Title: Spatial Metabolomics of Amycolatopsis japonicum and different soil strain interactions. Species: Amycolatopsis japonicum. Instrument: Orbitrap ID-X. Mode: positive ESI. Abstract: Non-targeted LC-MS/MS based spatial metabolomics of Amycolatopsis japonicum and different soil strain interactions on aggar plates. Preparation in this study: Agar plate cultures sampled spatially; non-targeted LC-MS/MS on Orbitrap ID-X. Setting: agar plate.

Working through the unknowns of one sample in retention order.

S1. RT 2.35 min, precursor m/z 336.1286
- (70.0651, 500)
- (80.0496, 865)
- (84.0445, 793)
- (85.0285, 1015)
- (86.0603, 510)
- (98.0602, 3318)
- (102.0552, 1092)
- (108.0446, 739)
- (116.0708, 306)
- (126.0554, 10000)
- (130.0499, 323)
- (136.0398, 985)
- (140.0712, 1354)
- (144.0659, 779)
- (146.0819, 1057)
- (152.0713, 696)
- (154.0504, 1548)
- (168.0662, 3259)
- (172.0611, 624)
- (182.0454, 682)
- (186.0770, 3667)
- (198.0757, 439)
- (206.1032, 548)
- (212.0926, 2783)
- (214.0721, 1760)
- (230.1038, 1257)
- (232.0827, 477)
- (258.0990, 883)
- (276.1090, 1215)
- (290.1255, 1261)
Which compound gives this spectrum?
Ion formula probably C13H22NO9+. Another ion of the same compound would help confirm this. Estimated probability 0.51.
Peak assignments: 70.0651 C4H8N+ | 80.0496 C5H6N+ | 84.0445 C4H6NO+ | 85.0285 C4H5O2+ | 86.0603 C4H8NO+ | 98.0602 C5H8NO+ | 102.0552 C4H8NO2+ | 108.0446 C6H6NO+ | 126.0554 C6H8NO2+ | 136.0398 C7H6NO2+ | 140.0712 C7H10NO2+ | 144.0659 C6H10NO3+ | 146.0819 C6H12NO3+ | 152.0713 C8H10NO2+ | 154.0504 C7H8NO3+ | 168.0662 C8H10NO3+ | 172.0611 C7H10NO4+ | 182.0454 C8H8NO4+ | 198.0757 C9H12NO4+

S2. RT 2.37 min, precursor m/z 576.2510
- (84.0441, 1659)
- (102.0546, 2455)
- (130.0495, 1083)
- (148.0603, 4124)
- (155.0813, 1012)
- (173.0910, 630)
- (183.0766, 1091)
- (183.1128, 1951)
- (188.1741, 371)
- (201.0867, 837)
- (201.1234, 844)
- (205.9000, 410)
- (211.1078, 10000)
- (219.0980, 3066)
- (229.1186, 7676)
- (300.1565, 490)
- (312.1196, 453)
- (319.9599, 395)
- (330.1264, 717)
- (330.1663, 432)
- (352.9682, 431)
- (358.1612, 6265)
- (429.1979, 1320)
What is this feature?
Tentatively CC(NC(=O)C(CCC(=O)O)NC(=O)C(CCC(=O)O)NC(=O)C(N)C(C)C)C(=O)NC(CCC(=O)O)C(=O)O or a related isomer (C23H37N5O12, [M+H]+). Estimated probability 0.51.
Possible structures for C23H37N5O12 [M+H]+ (probability): CC(NC(=O)C(CCC(=O)O)NC(=O)C(CCC(=O)O)NC(=O)C(N)C(C)C)C(=O)NC(CCC(=O)O)C(=O)O: 35% | CC(NC(=O)C(N)CCC(=O)O)C(=O)NC(CCC(=O)O)C(=O)NC(C(=O)NC(CCC(=O)O)C(=O)O)C(C)C (in silico): 4% | none of these: 61%
Peak assignments: 84.0441 C4H6NO+ | 102.0546 C4H8NO2+ | 130.0495 C5H8NO3+ | 148.0603 C5H10NO4+ | 155.0813 C7H11N2O2+ | 173.0910 C7H13N2O3+ | 183.0766 C8H11N2O3+ | 183.1128 C9H15N2O2+ | 201.0867 C8H13N2O4+ | 201.1234 C9H17N2O3+ | 211.1078 C10H15N2O3+ | 219.0980 C8H15N2O5+ | 229.1186 C10H17N2O4+ | 330.1663 C14H24N3O6+ | 358.1612 C15H24N3O7+ | 429.1979 C18H29N4O8+

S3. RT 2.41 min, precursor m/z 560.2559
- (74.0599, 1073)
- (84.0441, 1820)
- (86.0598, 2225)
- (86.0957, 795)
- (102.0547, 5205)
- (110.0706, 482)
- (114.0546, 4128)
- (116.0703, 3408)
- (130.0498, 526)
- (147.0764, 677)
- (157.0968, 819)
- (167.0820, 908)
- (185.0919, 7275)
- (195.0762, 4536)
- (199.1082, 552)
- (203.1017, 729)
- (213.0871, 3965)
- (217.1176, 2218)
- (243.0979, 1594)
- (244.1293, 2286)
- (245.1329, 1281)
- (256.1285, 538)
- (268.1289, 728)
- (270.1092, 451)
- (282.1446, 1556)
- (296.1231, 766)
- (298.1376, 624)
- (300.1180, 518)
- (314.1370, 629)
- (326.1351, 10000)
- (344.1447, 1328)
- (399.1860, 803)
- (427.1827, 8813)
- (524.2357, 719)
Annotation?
Small ions: 157.0968 C7H13N2O2+, 147.0764 C5H11N2O3+, 130.0498 C5H8NO3+, 116.0703 C5H10NO2+, 114.0546 C5H8NO2+, 102.0547 C4H8NO2+, 86.0957 C5H12N+, 86.0598 C4H8NO+, 84.0441 C4H6NO+, 74.0599 C3H8NO+. Formula candidates: C23H38N5O11+ 0.11. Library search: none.
